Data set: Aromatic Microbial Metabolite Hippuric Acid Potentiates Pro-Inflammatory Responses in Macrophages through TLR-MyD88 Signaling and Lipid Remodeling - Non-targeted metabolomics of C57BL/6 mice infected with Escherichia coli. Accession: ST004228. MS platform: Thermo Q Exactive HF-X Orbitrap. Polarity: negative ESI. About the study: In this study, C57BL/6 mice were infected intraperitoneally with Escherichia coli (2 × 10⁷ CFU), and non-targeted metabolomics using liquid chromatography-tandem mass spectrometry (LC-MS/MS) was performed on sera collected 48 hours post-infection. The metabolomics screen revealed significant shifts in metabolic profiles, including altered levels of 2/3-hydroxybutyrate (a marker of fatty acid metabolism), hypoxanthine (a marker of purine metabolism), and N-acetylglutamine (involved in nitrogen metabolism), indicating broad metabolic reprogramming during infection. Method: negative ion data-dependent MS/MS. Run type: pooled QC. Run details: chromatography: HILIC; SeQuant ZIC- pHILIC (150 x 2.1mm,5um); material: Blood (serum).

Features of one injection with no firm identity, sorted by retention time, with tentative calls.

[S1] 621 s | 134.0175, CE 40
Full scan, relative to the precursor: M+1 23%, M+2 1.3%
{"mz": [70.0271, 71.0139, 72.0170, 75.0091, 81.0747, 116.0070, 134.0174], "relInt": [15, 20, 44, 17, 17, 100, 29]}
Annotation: Best ion formula, uncertain: C4H5O5-. The selected precursor is its M+1 isotope peak.

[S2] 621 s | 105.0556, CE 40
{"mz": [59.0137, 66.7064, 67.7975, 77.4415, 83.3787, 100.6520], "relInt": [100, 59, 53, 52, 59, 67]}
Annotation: Ion formula C4H9O3-; adduct and structure open. This scan alone may not settle the call. Some main peaks are unassigned, so the spectrum may be mixed.

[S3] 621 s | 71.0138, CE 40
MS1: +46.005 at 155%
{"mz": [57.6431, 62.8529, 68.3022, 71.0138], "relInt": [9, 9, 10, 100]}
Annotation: Best ion formula, uncertain: C3H3O2-. Possibly formed in the source.

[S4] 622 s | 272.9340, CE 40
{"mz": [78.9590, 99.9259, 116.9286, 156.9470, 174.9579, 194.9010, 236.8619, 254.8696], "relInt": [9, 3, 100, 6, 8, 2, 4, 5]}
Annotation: Reads as inorganic or metal-containing ion. The spectrum may be mixed.

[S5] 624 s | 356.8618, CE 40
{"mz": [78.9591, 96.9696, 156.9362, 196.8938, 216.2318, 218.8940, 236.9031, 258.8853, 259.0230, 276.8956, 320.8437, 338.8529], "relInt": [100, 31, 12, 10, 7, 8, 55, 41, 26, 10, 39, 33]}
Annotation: Reads as inorganic or metal-containing ion.

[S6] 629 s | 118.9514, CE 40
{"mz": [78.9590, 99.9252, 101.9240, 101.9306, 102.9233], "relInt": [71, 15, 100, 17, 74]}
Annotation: Reads as inorganic or metal-containing ion. The spectrum may be mixed.

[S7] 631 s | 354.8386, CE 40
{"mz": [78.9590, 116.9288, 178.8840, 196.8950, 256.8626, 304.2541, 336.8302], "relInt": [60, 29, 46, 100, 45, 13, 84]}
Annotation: Reads as inorganic or metal-containing ion.

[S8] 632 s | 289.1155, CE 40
{"mz": [78.9591, 88.0405, 96.9696, 112.0517, 115.0029, 131.0824, 132.0302, 156.0775, 173.1040, 210.0874, 211.0731, 227.1149, 253.0934, 271.1054], "relInt": [50, 29, 100, 13, 26, 95, 62, 20, 29, 15, 13, 28, 15, 56], "ann": ["", "C3H6NO2-", "", "C4H6N3O-", "C4H3O4-", "C5H11N2O2-", "C4H6NO4-", "C6H10N3O2-", "C6H13N4O2-", "", "C9H11N2O4- (CH6N2O2 lost)", "C9H15N4O3- (CH2O3 lost)", "C10H13N4O4- (2 H2O lost)", "C10H15N4O5- (H2O lost)"]}
Annotation: Likely Argininosuccinic acid, N=C(NCCCC(N)C(=O)O)NC(CC(=O)O)C(=O)O (C10H18N4O6, [M-H]-). Likely class: Carboxylic acids and derivatives.
Chance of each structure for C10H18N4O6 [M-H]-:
  80% Argininosuccinic acid, N=C(NCCCC(N)C(=O)O)NC(CC(=O)O)C(=O)O
  3% NC(N)=NCCCC(NC(CC(=O)O)C(=O)O)C(=O)O
  17% none of these

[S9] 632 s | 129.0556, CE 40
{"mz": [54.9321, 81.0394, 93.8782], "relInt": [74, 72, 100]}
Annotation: Best ion formula, uncertain: C6H9O3-. The spectrum may be mixed.

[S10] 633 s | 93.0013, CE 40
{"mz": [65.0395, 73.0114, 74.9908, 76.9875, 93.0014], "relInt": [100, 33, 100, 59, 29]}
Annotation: Best ion formula, uncertain: C2H5O2S-. Another ion of the same compound would help confirm this. The spectrum may be mixed.

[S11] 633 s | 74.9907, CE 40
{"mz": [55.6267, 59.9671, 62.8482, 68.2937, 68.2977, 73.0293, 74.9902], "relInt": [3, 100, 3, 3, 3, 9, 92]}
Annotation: C2H3OS-; most likely C2H4OS as [M-H]-. No structure assigned. The spectrum may be mixed.
Chance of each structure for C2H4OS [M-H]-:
  43% Thioacetic acid, CC(=O)S
  57% none of these

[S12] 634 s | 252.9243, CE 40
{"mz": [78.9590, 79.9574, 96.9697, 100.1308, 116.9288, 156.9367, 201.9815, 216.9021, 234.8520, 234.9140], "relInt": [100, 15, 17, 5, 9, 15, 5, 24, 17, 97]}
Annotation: Reads as inorganic or metal-containing ion.

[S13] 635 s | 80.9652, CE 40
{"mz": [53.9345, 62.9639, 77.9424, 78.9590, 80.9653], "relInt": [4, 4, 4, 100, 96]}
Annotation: Reads as inorganic or metal-containing ion.

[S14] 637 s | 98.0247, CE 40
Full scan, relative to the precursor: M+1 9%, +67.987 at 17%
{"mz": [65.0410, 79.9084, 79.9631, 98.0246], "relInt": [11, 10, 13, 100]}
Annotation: Best ion formula, uncertain: C4H4NO2-.

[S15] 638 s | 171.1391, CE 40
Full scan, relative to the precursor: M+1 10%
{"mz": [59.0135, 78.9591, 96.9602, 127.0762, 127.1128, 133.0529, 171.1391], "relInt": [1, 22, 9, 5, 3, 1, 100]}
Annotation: C10H19O2-; most likely C10H20O2 as [M-H]-. No structure assigned.

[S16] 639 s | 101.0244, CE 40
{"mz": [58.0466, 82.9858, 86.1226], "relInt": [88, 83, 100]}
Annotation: Best ion formula, uncertain: C4H5O3-. The spectrum may be mixed.

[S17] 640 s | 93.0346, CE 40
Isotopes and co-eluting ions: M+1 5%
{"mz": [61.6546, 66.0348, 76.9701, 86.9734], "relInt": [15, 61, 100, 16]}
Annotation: Best ion formula, uncertain: C6H5O-. This scan alone may not settle the call. Some main peaks are unassigned, so the spectrum may be mixed.

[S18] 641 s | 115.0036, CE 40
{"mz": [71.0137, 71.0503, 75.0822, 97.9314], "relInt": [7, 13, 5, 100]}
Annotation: C4H3O4-; most likely C4H4O4 as [M-H]-. No structure assigned. The spectrum may be mixed.

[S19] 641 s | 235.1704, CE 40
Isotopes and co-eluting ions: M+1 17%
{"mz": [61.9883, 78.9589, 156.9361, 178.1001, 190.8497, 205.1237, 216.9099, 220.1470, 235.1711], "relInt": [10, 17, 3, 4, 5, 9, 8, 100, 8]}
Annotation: Candidate ion formulas, none certain: C15H23O2- (score 0.72, explains 42%). Top candidate: [M-H]- of C15H24O2.

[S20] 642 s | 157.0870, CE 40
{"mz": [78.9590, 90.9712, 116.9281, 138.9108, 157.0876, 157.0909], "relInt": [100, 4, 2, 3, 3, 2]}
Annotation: Reads as inorganic or metal-containing ion. The spectrum may be mixed.

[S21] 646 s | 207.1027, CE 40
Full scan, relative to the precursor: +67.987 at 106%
{"mz": [75.0086, 78.9590, 79.0088, 85.0657, 93.0345, 102.0414, 121.0642, 126.9290, 135.0301, 137.0245, 149.1720, 178.8132, 197.8958, 207.1022], "relInt": [10, 32, 9, 21, 100, 8, 8, 28, 20, 88, 8, 9, 12, 72], "ann": ["C2H3O3-", "", "", "C5H9O-", "C6H5O-", "", "", "", "", "C7H5O3- (C5H10 lost)", "", "", "", "C12H15O3- precursor"]}
Annotation: C12H15O3-; most likely C12H16O3 as [M-H]-. No structure assigned. This spectrum alone may not be enough to confirm it.
Chance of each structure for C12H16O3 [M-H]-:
  37% Isoamyl salicylate, CC(C)CCOC(=O)c1ccccc1O
  15% Amyl salicylate, CCCCCOC(=O)c1ccccc1O
  3% 2-methylbutyl 2-hydroxybenzoate, CCC(C)COC(=O)c1ccccc1O
  45% none of these

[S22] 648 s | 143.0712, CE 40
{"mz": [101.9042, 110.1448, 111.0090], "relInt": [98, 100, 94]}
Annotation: Best ion formula, uncertain: C7H11O3-. The spectrum may be mixed.

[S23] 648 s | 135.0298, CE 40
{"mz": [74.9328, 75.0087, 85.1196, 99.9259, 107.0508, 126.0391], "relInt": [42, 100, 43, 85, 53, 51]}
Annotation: Best ion formula, uncertain: C4H7O5-. The spectrum may be mixed.

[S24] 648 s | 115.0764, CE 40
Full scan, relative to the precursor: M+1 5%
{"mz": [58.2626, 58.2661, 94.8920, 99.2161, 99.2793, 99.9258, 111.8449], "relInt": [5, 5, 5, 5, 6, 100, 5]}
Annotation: Best ion formula, uncertain: C6H11O2-. Some main peaks are unassigned, so the spectrum may be mixed.

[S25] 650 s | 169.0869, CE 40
{"mz": [71.0137, 78.9588, 80.9651, 89.0243, 96.9541, 96.9597, 125.0969, 147.0912, 150.8995, 150.9706, 169.0853], "relInt": [100, 7, 34, 8, 5, 25, 99, 5, 8, 83, 13], "ann": ["C3H3O2- (C6H10O lost)", "", "", "C3H5O3- (C6H8 lost)", "", "", "C8H13O- (CO2 lost)", "", "", "", "C9H13O3- precursor"]}
Annotation: C9H13O3-; most likely C9H14O3 as [M-H]-. No structure assigned. The spectrum may be mixed.
Chance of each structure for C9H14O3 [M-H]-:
  20% CC(=O)C1CC(C(=O)O)C1(C)C
  5% 2-(2-oxoethyl)-2-propan-2-ylcyclopropane-1-carboxylic acid, CC(C)C1(CC=O)CC1C(=O)O
  75% none of these

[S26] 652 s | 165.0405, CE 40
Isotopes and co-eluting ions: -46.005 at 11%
{"mz": [59.0136, 72.9929, 74.9907, 75.0087, 87.0090, 91.0219, 93.0014, 99.0084, 121.0293, 129.0195, 149.0094, 150.0324, 165.0406], "relInt": [4, 2, 8, 39, 3, 6, 4, 3, 20, 5, 100, 4, 44], "ann": ["C2H3O2-", "", "", "C2H3O3- (C3H6O3 lost)", "", "", "", "", "", "C5H5O4- (2 H2O lost)", "C4H5O6- (CH4 lost)", "", "C5H9O6- precursor"]}
Annotation: Ion formula C5H9O6-; adduct and structure open. Likely class: Organooxygen compounds. This scan alone may not settle the call.

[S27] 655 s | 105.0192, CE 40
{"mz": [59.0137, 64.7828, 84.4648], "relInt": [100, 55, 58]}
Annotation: Best ion formula, uncertain: C3H5O4-. Another ion of the same compound would help confirm this. Some main peaks are unassigned, so the spectrum may be mixed. The spectrum may be mixed.

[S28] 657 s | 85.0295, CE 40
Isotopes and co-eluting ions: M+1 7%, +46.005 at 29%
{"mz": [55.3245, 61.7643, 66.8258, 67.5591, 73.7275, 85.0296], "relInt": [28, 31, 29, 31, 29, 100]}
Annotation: Ion formula C4H5O2-; adduct and structure open. Possibly formed in the source. Some main peaks are unassigned, so the spectrum may be mixed.

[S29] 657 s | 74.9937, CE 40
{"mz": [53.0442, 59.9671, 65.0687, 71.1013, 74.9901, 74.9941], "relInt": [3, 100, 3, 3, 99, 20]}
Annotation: Reads as inorganic or metal-containing ion. The spectrum may be mixed.
